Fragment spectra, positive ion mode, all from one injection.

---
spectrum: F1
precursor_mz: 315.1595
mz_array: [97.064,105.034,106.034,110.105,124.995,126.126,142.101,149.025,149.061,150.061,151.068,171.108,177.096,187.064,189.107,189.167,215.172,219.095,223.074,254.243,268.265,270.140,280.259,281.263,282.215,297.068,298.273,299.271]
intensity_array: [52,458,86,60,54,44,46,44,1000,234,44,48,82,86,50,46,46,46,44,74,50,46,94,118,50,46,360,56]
Best ion formula, uncertain: C19H23O4+. Retention 4.9 min.
Fragment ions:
  97.064 C6H9O+
  105.034 C7H5O+
  149.061 C9H9O2+ loss of C10H14O2

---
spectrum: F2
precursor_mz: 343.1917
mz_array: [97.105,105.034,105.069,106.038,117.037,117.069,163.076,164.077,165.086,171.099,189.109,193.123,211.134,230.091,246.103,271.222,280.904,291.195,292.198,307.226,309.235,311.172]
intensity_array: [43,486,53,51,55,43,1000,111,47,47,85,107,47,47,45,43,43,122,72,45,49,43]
Best ion formula, uncertain: C21H27O4+. A better scan would help confirm this. Retention 5.5 min.
Fragment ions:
  105.034 C7H5O+
  105.069 C8H9+
  117.069 C9H9+
  163.076 C10H11O2+ loss of C11H16O2
  171.099 C9H15O3+ loss of C12H12O
  189.109 C9H17O4+ loss of C12H10
  193.123 C12H17O2+ loss of C9H10O2

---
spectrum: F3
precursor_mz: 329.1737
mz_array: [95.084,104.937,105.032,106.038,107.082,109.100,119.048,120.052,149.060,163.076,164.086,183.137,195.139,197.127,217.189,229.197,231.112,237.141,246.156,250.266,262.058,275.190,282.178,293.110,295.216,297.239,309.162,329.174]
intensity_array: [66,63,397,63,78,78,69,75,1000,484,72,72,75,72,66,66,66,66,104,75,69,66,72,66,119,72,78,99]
Best ion formula, uncertain: C20H25O4+. Retention 5.7 min.
Fragment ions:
  95.084 C7H11+
  105.032 C7H5O+
  109.100 C8H13+
  119.048 C8H7O+
  149.060 C9H9O2+ loss of C11H16O2
  163.076 C10H11O2+ loss of C10H14O2
  183.137 C11H19O2+ loss of C9H6O2
  195.139 C12H19O2+ loss of C8H6O2
  329.174 C20H25O4+ (precursor)

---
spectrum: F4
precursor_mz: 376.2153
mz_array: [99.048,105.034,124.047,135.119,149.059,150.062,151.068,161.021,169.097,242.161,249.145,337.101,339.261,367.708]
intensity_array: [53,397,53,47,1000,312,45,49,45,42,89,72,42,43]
Best ion formula, uncertain: C21H30NO5+. Retention 5.4 min.
Fragment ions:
  105.034 C7H5O+
  149.059 C9H9O2+
  161.021 C9H5O3+
  249.145 C15H21O3+ loss of C6H9NO2

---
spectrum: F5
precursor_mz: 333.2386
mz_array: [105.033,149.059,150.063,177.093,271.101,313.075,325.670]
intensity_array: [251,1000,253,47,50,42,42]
Best ion formula, uncertain: C21H33O3+. A better scan would help confirm this. Retention 5.7 min.
Fragment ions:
  105.033 C7H5O+
  149.059 C9H9O2+ loss of C12H24O

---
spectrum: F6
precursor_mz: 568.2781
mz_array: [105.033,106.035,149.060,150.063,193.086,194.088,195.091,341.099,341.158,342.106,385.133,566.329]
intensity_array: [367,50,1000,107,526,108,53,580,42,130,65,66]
Best ion formula, uncertain: C28H42NO11+. Retention 6.0 min.
Fragment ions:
  105.033 C7H5O+
  149.060 C9H9O2+
  193.086 C11H13O3+
  341.158 C17H25O7+

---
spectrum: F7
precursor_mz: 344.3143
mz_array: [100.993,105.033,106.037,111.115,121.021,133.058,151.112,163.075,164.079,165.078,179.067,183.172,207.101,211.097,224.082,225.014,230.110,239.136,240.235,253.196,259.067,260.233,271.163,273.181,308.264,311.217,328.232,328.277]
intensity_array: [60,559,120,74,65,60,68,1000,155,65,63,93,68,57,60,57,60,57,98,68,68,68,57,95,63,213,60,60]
Best ion formula, uncertain: C20H42NO3+. A better scan would help confirm this. Retention 4.8 min.

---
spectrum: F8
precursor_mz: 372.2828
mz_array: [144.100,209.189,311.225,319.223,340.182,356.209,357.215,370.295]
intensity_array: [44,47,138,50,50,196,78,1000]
Best ion formula, uncertain: C19H38N3O4+. A better scan would help confirm this. Some main peaks are unassigned, so the spectrum may be mixed. Retention 5.1 min.

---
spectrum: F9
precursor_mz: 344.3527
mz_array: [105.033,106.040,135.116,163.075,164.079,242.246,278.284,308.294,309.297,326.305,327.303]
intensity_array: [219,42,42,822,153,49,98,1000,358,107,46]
Best ion formula, uncertain: C21H46NO2+. A better scan would help confirm this. Some main peaks are unassigned, so the spectrum may be mixed. Retention 5.2 min.

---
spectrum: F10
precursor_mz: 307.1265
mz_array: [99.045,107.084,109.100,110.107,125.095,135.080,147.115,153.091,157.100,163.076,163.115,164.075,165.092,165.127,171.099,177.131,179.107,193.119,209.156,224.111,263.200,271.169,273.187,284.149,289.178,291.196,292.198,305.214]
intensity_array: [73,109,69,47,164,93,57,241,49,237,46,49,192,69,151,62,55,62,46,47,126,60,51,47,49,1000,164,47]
Best ion formula, uncertain: C13H20N2NaO5+. This spectrum alone may not be enough to confirm it. Retention 5.8 min.

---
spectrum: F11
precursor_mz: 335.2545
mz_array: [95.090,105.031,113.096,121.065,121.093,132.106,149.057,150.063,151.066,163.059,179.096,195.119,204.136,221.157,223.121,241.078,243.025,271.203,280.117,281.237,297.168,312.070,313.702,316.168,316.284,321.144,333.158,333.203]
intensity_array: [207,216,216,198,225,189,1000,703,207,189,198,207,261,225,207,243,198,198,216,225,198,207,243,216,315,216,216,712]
Best ion formula, uncertain: C19H36NaO3+. Another ion of the same compound would help confirm this. Retention 4.8 min.

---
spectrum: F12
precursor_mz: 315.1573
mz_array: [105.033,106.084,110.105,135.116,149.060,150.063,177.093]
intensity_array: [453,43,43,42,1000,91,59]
Best ion formula, uncertain: C17H24NaO4+. Retention 5.3 min.
Chance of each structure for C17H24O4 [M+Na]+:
  2-octanoyloxyethyl benzoate, CCCCCCCC(=O)OCCOC(=O)c1ccccc1 (19%)
  2-(2-ethylhexanoyloxy)ethyl benzoate, CCCCC(CC)C(=O)OCCOC(=O)c1ccccc1 (5%)
  not listed (76%)
Fragment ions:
  105.033 C7H5O+
  135.116 C10H15+ loss of C7H9NaO4
  149.060 C9H9O2+ loss of C8H15NaO2

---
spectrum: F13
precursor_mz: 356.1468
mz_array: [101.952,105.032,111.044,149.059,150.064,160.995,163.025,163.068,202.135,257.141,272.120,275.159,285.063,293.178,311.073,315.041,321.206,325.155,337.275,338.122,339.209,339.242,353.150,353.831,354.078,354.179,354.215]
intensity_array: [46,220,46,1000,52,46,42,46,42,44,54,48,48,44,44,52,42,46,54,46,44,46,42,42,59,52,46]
Best ion formula, uncertain: C20H22NO5+. A better scan would help confirm this. Retention 5.4 min.
Fragment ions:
  105.032 C7H5O+
  111.044 C6H7O2+
  149.059 C9H9O2+

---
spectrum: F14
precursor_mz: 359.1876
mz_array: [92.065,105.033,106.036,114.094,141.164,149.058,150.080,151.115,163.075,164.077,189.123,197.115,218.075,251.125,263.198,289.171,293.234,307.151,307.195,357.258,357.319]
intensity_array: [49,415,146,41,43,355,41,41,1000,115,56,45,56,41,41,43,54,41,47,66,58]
Best ion formula, uncertain: C21H27O5+. A better scan would help confirm this. Retention 5.4 min.
Fragment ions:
  105.033 C7H5O+
  141.164 C10H21+
  149.058 C9H9O2+
  163.075 C10H11O2+ loss of C11H16O3
  197.115 C11H17O3+ loss of C10H10O2
  251.125 C14H19O4+ loss of C7H8O
  307.151 C17H23O5+ loss of C4H4

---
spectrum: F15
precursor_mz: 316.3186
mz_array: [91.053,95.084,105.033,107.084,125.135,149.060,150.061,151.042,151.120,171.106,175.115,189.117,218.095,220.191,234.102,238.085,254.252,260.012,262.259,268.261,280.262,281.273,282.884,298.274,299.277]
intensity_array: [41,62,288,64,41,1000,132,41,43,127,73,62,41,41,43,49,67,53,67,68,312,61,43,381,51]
Best ion formula, uncertain: C19H42NO2+. A better scan would help confirm this. Retention 4.9 min.

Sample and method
Species: Homo sapiens
MS platform: maXis
Study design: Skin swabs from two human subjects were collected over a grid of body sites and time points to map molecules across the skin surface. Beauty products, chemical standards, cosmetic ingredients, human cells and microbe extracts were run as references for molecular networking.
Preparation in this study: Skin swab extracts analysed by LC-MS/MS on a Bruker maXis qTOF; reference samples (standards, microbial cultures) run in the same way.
Material: skin swab
Project: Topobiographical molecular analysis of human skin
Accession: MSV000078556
